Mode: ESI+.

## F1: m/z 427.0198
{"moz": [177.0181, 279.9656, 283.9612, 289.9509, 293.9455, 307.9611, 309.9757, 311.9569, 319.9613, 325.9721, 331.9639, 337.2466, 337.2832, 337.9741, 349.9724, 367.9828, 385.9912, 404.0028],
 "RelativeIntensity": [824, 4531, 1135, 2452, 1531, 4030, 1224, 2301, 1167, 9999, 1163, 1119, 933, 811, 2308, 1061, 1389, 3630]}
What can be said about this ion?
Likely inorganic or metal-containing ion. Retention time: 2.3 min.

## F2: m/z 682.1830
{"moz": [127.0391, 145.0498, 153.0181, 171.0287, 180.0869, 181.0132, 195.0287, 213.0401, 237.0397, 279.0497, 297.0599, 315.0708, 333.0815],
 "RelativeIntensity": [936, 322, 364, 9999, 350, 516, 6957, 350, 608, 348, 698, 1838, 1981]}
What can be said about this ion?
Ion formula probably C26H36NO20+. Retention time: 2.3 min.
Fragment ions: 127.0391 = C6H7O3+; 171.0287 = C7H7O5+; 181.0132 = C8H5O5+; 195.0287 = C9H7O5+; 237.0397 = C11H9O6+; 297.0599 = C13H13O8+; 315.0708 = C13H15O9+; 333.0815 = C13H17O10+

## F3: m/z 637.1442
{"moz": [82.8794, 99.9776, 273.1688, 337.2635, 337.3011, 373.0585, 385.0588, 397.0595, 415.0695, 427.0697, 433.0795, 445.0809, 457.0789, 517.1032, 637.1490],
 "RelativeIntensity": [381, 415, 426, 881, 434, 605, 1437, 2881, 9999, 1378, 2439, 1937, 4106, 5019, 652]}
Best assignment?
Ranked ion formulas (unconfirmed): C19H34NaO22+, score 0.20. Retention time: 4.4 min.

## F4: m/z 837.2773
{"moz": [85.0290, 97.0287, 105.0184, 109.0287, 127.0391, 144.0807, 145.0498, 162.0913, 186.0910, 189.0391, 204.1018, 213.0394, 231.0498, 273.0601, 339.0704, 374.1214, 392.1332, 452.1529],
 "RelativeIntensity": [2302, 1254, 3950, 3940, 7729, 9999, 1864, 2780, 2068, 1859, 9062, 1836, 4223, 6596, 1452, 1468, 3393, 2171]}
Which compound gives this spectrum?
By mass alone: 144.0807 C10H10N+, 127.0391 C6H7O3+, 109.0287 C6H5O2+, 105.0184 C3H5O4+, 97.0287 C5H5O2+, 85.0290 C4H5O2+. Retention time: 4.7 min.

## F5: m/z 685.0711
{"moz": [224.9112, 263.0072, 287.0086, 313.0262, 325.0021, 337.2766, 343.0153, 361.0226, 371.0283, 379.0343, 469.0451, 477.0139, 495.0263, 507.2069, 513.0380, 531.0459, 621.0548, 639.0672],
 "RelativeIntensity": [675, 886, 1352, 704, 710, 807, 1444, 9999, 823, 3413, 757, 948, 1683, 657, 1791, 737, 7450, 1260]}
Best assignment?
Losses from the precursor: CH2O2 to 639.0672, CH2O2 + H2O to 621.0548. Retention time: 4.7 min.

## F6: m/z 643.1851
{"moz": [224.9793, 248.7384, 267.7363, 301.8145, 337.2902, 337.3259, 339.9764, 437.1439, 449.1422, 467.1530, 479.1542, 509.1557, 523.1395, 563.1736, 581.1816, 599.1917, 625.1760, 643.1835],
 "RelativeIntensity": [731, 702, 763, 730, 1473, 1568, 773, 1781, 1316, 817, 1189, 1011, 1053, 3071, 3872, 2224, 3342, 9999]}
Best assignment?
Ion formula probably C26H36NaO17+. Retention time: 4.9 min.
Fragment ions: 449.1422 = C20H26NaO10+; 467.1530 = C20H28NaO11+; 563.1736 = C25H32NaO13+; 581.1816 = C25H34NaO14+; 625.1760 = C26H34NaO16+; 643.1835 = C26H36NaO17+ (precursor)

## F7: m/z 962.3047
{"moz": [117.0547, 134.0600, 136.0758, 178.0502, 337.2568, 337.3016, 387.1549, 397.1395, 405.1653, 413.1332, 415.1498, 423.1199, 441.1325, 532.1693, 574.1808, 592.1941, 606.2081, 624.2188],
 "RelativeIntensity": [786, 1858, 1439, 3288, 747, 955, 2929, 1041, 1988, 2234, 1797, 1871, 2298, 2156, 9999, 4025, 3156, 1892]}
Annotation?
By mass alone: 136.0758 C8H10NO+, 117.0547 C5H9O3+. Retention time: 5.0 min.

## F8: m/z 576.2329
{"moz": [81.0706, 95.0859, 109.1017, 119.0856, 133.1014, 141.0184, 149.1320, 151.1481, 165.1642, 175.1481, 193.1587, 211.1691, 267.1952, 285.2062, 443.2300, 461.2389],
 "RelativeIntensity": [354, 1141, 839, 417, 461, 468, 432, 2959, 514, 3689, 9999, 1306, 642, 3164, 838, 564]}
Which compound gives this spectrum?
By mass alone: 165.1642 C12H21+, 151.1481 C11H19+, 109.1017 C8H13+, 95.0859 C7H11+. Retention time: 5.3 min.

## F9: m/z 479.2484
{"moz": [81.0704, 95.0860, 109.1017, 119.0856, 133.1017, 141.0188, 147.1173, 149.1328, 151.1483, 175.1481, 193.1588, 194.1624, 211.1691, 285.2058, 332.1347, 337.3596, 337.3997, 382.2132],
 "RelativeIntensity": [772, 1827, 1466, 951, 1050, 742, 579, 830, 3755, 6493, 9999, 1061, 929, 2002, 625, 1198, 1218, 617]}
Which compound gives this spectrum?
Ranked ion formulas (unconfirmed): C22H39O11+, score 0.88. The first would be C22H38O11 as [M+H]+. If C22H39O11+: fragments: 285.2058 C16H29O4+, 211.1691 C13H23O2+, 193.1588 C13H21O+, 175.1481 C13H19+, 151.1483 C11H19+, 149.1328 C11H17+, 147.1173 C11H15+, 141.0188 C6H5O4+, 133.1017 C10H13+, 119.0856 C9H11+, 109.1017 C8H13+, 95.0860 C7H11+, 81.0704 C6H9+. Retention time: 5.3 min.

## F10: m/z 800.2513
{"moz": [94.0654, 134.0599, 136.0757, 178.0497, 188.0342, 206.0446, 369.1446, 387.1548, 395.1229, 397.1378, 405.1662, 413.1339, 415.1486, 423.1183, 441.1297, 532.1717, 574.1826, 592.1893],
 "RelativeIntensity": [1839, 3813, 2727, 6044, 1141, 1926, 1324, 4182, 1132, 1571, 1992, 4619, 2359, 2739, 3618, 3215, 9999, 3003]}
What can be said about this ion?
By mass alone: 94.0654 C6H8N+. Retention time: 5.4 min.

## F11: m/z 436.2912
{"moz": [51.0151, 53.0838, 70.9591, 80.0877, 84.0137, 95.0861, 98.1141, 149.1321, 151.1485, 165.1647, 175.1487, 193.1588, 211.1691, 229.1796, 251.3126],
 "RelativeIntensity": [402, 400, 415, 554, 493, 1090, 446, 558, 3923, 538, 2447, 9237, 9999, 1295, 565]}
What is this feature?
Ranked ion formulas (unconfirmed): C21H42NO8+, score 0.77. The first would be C21H38O8 as [M+NH4]+. If C21H42NO8+: peaks explained: 229.1796 C13H25O3+, 211.1691 C13H23O2+, 193.1588 C13H21O+, 175.1487 C13H19+, 165.1647 C12H21+, 151.1485 C11H19+, 149.1321 C11H17+, 95.0861 C7H11+. Retention time: 5.5 min.

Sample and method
Source: Ardisia crenata
MS platform: Orbitrap Fusion
Run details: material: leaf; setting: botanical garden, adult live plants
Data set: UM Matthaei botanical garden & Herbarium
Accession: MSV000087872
